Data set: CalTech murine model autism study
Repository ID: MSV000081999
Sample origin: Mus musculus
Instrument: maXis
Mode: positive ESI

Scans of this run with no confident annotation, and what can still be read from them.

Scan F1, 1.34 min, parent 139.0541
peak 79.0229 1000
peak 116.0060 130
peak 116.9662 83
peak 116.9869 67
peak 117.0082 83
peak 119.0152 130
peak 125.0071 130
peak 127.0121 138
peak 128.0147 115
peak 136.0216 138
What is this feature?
The ion is C3H11N2O2S+. This scan alone may not settle the call. Much of the strong signal is not assigned to this ion.

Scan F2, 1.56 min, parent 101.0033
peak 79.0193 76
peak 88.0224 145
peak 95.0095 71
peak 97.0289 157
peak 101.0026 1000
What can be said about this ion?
Ion formula probably C2H6NaOS+. May be an in-source fragment.

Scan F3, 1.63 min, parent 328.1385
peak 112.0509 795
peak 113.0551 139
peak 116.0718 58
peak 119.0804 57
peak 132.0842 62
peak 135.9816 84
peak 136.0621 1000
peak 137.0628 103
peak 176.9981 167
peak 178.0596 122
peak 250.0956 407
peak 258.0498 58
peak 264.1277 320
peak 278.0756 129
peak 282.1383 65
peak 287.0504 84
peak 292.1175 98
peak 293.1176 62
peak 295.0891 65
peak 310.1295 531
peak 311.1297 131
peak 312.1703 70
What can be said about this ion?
Neutral losses: H2O to 310.1295. Ion formula probably C15H22NO7+. This scan alone may not settle the call. Much of the strong signal is not assigned to this ion.

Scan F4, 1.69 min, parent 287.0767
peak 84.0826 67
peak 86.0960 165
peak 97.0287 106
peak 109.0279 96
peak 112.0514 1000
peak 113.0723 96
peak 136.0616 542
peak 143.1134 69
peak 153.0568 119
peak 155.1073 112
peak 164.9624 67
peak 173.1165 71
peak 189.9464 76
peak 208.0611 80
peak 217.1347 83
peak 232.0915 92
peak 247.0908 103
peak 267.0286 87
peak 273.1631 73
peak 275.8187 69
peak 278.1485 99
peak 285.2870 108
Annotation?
Low-mass fragments fit 97.0287 C5H5O2+, 86.0960 C5H12N+. Often a marker: 86.0960 (leucine or isoleucine immonium); isomers are possible. No confident formula. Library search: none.

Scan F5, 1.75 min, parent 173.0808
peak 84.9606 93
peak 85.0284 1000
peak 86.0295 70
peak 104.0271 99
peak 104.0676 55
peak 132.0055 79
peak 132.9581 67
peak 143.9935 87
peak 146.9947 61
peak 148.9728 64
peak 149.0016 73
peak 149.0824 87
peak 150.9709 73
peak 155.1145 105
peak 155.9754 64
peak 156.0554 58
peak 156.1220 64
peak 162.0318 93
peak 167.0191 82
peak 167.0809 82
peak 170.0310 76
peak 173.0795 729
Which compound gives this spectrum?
Low-mass fragments fit 156.0554 C9H6N3+, 149.0824 C7H9N4+, 85.0284 C4H5O2+. No confident formula. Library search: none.

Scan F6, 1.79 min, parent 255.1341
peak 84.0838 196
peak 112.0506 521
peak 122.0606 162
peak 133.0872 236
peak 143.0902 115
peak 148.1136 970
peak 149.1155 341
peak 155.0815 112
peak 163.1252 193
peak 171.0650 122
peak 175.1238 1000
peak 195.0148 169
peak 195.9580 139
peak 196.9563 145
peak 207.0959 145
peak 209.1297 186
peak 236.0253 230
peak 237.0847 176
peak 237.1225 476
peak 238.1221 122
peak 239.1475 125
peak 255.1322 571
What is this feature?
Neutral losses: CH2O2 to 209.1297. Low-mass fragments fit 155.0815 C7H11N2O2+, 122.0606 C7H8NO+. No confident formula. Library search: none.

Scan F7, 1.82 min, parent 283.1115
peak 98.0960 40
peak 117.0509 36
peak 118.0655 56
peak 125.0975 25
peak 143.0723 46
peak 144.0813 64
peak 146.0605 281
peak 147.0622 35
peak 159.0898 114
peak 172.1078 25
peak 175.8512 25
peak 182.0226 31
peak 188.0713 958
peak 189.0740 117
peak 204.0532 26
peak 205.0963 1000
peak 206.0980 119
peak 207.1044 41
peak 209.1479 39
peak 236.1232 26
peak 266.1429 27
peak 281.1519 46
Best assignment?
Low-mass fragments fit 144.0813 C10H10N+, 118.0655 C8H8N+. No confident formula. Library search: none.

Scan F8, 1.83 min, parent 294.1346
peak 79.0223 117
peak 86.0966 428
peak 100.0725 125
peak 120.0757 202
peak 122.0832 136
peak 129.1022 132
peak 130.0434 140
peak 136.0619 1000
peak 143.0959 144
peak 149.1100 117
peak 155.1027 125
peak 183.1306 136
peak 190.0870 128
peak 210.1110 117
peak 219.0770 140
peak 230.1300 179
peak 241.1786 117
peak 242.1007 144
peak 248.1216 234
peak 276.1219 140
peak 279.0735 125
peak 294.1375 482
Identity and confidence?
Ion formula probably C15H20NO5+. This ion alone may not settle the call.

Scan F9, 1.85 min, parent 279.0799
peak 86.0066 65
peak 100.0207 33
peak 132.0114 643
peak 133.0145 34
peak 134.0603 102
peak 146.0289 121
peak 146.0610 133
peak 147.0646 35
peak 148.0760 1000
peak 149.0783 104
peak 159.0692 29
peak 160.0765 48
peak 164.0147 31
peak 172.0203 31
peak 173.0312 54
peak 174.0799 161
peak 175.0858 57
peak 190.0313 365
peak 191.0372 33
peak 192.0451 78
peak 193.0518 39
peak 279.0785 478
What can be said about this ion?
Peaks explained: 148.0760 C9H10NO+, 132.0114 C4H6NO2S+. Tentatively O=C(O)C1CSC(Cc2c[nH]c3ccc(O)cc23)N1 (C13H14N2O3S, [M+H]+). Class: Carboxylic acids and derivatives.
Possible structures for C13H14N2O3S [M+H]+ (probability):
O=C(O)C1CSC(Cc2c[nH]c3ccc(O)cc23)N1, p=67%
other, p=33%

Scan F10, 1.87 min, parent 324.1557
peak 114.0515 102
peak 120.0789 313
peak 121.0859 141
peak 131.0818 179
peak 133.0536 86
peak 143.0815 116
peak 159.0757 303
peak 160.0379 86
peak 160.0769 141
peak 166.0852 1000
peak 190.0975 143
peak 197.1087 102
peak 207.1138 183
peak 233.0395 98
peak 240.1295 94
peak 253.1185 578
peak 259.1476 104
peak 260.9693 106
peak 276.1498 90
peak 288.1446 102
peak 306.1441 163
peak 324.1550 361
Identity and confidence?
Ion formula probably C15H22N3O5+.
Possible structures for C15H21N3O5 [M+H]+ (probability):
Ala-Ser-Phe, CC(N)C(=O)NC(CO)C(=O)NC(Cc1ccccc1)C(=O)O, p=36%
Ser-Ala-Phe, CC(NC(=O)C(N)CO)C(=O)NC(Cc1ccccc1)C(=O)O, p=7%
Thr-Gly-Phe, CC(O)C(N)C(=O)NCC(=O)NC(Cc1ccccc1)C(=O)O, p=4%
Gly-Thr-Phe, CC(O)C(NC(=O)CN)C(=O)NC(Cc1ccccc1)C(=O)O, p=4%
other, p=49%

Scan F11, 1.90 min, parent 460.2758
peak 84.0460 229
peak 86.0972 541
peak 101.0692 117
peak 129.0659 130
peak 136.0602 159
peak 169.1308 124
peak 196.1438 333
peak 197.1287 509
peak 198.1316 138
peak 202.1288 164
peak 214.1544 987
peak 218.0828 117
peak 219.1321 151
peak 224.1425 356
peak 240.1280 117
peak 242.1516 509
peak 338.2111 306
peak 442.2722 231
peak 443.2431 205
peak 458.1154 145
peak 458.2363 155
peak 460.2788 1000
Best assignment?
Ion formula probably C20H38N5O7+.

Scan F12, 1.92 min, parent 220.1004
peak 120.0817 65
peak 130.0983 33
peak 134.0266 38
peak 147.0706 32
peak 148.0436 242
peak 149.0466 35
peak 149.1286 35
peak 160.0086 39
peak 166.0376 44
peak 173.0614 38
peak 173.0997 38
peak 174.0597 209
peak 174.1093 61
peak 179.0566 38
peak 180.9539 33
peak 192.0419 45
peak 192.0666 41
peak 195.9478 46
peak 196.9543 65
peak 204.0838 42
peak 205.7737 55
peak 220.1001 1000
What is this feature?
Neutral losses: C2H6O to 174.0597. No confident formula. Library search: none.

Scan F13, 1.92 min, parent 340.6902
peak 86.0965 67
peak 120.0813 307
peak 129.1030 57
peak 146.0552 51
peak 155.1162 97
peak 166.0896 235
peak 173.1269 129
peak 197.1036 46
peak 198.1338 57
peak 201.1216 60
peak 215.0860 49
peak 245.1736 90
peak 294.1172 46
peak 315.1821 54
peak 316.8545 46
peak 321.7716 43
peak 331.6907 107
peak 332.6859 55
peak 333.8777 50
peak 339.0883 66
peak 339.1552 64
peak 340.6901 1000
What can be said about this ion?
Low-mass fragments fit 129.1030 C6H13N2O+, 120.0813 C8H10N+, 86.0965 C5H12N+. Often a marker: 120.0813 (phenylalanine immonium), 86.0965 (leucine or isoleucine immonium); isomers are possible. No confident formula. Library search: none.

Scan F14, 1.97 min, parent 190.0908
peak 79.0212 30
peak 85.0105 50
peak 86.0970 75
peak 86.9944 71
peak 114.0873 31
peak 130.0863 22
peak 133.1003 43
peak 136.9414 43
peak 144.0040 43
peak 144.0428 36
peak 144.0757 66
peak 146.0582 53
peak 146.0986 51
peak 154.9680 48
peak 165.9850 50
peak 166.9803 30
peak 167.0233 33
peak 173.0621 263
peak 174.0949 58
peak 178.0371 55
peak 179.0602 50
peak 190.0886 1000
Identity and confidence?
Low-mass fragments fit 130.0863 C6H12NO2+, 86.0970 C5H12N+. Often a marker: 86.0970 (leucine or isoleucine immonium); isomers are possible. No confident formula. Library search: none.

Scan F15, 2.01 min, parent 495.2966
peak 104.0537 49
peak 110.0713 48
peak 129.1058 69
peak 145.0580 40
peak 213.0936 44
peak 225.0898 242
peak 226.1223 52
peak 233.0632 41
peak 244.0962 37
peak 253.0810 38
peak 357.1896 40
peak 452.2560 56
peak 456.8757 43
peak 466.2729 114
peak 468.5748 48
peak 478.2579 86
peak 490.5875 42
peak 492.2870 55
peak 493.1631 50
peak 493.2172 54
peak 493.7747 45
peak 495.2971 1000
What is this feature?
The ion is C28H39N4O4+. This scan alone may not settle the call.
